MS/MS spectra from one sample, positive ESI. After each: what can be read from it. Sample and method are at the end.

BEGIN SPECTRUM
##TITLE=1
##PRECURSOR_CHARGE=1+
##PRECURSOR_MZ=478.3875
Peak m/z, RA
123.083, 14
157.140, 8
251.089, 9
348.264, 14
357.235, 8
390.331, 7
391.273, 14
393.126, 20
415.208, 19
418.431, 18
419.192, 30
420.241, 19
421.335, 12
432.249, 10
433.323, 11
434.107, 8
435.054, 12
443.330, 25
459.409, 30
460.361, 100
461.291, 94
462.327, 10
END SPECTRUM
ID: Ion formula probably C29H52NO4+. Some main peaks are unassigned, so the spectrum may be mixed. tR 30.0 min.

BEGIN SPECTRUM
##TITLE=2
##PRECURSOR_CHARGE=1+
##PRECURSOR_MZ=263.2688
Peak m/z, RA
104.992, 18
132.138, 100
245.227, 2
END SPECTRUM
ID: Ion formula probably C14H35N2O2+. tR 29.7 min.
Peaks: 132.138 = C7H18NO+

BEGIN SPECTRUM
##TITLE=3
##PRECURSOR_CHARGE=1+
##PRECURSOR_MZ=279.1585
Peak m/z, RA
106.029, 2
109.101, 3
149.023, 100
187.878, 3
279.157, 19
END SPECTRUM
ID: Likely formula C16H22O4 ([M+H]+, ion C16H23O4+). Likely class: Benzene and substituted derivatives. tR 29.6 min.
Peaks: 279.157 = C16H23O4+ (precursor) | 149.023 = C8H5O3+
Candidates for C16H22O4 [M+H]+, with the chance of each: 0.32 Dibutyl phthalate, CCCCOC(=O)c1ccccc1C(=O)OCCCC | 0.08 Octyl hydrogen phthalate, CCCCCCCCOC(=O)c1ccccc1C(=O)O | 0.07 Diisobutyl phthalate, CC(C)COC(=O)c1ccccc1C(=O)OCC(C)C | 0.53 something else

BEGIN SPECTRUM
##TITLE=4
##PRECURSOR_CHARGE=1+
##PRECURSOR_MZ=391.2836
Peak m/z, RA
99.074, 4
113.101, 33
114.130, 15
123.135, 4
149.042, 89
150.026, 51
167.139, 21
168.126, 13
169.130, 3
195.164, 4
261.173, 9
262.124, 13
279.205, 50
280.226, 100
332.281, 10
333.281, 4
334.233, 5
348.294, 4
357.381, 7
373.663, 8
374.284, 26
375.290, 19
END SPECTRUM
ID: Ion formula probably C24H39O4+. Some main peaks are unassigned, so the spectrum may be mixed. tR 30.1 min.

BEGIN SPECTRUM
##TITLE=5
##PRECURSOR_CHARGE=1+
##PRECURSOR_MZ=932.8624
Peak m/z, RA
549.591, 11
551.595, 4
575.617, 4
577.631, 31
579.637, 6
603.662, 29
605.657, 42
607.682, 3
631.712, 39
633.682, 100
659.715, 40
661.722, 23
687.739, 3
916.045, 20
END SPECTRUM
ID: Ion formula probably C59H114NO6+. tR 29.5 min.

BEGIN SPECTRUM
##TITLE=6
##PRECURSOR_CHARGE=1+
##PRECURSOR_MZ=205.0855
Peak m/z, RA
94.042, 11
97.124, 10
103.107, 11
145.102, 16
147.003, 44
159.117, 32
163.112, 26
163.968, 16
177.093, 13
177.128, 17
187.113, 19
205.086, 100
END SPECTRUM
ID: Ion formula probably C12H13O3+. A better scan would help confirm this. tR 29.9 min.

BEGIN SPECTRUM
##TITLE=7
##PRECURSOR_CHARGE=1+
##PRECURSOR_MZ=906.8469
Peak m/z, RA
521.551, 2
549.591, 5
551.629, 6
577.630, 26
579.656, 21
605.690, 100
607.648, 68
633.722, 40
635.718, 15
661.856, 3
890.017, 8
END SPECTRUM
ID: Ion formula probably C57H112NO6+. A better scan would help confirm this. tR 29.6 min.

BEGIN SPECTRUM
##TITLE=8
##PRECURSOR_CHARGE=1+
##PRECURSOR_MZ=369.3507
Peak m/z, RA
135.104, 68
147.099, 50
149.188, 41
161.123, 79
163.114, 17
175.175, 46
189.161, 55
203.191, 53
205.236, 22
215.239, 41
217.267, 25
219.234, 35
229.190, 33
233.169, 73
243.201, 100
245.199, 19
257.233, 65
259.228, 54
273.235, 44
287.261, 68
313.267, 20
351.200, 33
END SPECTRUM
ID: The ion is C27H45+. A better scan would help confirm this. Some main peaks are unassigned, so the spectrum may be mixed. tR 29.7 min.

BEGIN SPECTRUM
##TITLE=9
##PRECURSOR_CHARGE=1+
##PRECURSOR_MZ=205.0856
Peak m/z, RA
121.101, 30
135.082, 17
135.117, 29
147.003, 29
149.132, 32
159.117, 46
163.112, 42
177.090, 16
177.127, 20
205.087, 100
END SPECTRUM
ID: Ion formula probably C12H13O3+. A better scan would help confirm this. tR 29.6 min.

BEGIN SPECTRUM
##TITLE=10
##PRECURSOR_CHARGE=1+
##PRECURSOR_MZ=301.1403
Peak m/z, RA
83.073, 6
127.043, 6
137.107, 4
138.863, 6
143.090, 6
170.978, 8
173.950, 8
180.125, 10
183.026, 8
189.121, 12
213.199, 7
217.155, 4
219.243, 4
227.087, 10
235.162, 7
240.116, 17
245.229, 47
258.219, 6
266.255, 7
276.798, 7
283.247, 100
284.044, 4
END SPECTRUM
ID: Ion formula probably C16H22NaO4+. A better scan would help confirm this. Some main peaks are unassigned, so the spectrum may be mixed. tR 29.7 min.

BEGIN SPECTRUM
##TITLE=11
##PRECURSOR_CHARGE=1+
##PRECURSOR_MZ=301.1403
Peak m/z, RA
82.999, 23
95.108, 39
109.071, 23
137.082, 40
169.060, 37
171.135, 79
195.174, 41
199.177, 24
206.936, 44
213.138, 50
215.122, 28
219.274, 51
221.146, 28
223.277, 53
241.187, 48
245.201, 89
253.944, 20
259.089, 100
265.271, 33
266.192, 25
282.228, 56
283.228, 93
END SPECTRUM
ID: Ion formula probably C16H22NaO4+. A better scan would help confirm this. Some main peaks are unassigned, so the spectrum may be mixed. tR 29.5 min.

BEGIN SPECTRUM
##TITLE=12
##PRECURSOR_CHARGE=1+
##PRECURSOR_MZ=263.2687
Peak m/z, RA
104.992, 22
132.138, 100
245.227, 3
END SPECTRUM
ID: Ion formula probably C14H35N2O2+. tR 30.1 min.
Peaks: 132.138 = C7H18NO+

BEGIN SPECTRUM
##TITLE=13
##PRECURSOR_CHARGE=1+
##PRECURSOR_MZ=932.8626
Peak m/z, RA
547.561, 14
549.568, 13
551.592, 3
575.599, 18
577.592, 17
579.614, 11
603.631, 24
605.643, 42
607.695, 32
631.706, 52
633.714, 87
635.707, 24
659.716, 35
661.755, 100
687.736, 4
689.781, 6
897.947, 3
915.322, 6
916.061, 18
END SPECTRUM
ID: Ion formula probably C59H114NO6+. tR 29.7 min.

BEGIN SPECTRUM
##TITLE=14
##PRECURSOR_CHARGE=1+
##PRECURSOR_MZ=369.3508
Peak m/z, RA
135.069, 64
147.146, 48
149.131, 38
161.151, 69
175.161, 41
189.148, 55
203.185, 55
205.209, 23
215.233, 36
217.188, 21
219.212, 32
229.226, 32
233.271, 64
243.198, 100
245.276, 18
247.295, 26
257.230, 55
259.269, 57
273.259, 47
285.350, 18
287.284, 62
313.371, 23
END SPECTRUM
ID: The ion is C27H45+. A better scan would help confirm this. Some main peaks are unassigned, so the spectrum may be mixed. tR 29.5 min.

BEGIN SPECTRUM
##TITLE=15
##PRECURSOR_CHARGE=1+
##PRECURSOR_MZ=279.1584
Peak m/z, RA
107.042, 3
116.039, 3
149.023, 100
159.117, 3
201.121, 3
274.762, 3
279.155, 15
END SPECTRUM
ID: Likely formula C16H22O4 ([M+H]+, ion C16H23O4+). Likely class: Benzene and substituted derivatives. tR 29.8 min.
Peaks: 149.023 = C8H5O3+
Candidates for C16H22O4 [M+H]+, with the chance of each: 0.29 Dibutyl phthalate, CCCCOC(=O)c1ccccc1C(=O)OCCCC | 0.08 Diisobutyl phthalate, CC(C)COC(=O)c1ccccc1C(=O)OCC(C)C | 0.07 Octyl hydrogen phthalate, CCCCCCCCOC(=O)c1ccccc1C(=O)O | 0.56 something else

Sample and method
Organism: Homo sapiens
Instrument: LTQ Orbitrap Velos
Study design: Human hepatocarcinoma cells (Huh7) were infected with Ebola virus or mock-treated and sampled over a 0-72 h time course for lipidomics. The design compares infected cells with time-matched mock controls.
Extract: chloroform/methanol lipid phase (MPLEx)
Material: hepatocarcinoma cell line cells
Treatment: mock infection (no virus)
Time: 0 h
Method: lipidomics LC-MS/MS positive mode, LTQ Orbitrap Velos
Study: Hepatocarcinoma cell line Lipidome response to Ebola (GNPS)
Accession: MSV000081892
